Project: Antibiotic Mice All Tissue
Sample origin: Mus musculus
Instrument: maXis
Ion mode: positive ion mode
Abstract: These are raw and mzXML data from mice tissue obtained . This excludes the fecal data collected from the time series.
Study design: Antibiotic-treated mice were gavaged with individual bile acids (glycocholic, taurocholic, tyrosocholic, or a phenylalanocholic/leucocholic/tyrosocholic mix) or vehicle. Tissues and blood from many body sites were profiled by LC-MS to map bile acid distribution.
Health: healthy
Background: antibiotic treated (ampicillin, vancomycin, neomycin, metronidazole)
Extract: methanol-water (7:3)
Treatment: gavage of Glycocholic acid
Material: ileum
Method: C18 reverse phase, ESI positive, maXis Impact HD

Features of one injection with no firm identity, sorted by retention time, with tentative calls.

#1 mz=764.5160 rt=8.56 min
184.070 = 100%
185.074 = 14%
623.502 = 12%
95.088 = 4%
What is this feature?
Tentative composition C43H75NO8P+. A better scan would help confirm this.

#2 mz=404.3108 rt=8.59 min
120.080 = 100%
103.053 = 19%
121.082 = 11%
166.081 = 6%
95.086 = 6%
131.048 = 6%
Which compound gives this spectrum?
Fragments with one fitting formula: 95.086 C7H11+. Ranked ion formulas (unconfirmed): C20H42N3O5+, score 0.09. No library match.

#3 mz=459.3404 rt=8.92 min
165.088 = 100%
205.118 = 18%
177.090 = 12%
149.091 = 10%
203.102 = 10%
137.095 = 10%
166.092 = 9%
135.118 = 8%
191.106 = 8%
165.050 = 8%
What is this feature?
Fragments with one fitting formula: 149.091 C5H13N2O3+. No formula scored well. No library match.

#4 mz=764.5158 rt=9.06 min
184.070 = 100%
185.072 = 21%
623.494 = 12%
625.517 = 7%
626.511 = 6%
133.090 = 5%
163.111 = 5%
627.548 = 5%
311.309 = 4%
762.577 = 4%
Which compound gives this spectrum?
The ion is C43H75NO8P+.

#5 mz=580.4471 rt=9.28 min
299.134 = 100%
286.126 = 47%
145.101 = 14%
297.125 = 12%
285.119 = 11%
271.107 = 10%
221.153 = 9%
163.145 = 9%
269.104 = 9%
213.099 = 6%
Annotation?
Fragments with one fitting formula: 145.101 C11H13+. No formula scored well. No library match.

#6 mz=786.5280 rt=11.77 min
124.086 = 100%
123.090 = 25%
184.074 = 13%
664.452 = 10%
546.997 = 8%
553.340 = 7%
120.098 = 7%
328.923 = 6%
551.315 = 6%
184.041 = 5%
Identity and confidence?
Tentative composition C42H77NO10P+. A better scan would help confirm this. Much of the strong signal is not assigned to this ion.

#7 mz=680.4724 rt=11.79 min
495.264 = 100% [C30H40O4P+]
551.328 = 88% [C34H48O4P+]
607.387 = 81% [C38H56O4P+ loss of C4H11N]
552.324 = 54% [C33H47NO4P+]
663.452 = 28% [C42H64O4P+ loss of NH3]
608.396 = 26% [C38H57O4P+•]
439.202 = 22% [C26H32O4P+]
496.267 = 18%
497.269 = 9%
176.064 = 9%
What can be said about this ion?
Tentative composition C42H67NO4P+. Class: Organic phosphoric acids and derivatives. (p = 0.86)

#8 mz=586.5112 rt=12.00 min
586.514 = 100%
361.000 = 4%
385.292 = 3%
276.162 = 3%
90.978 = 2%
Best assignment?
Tentative composition C36H69NNaO3+. This ion alone may not settle the call.
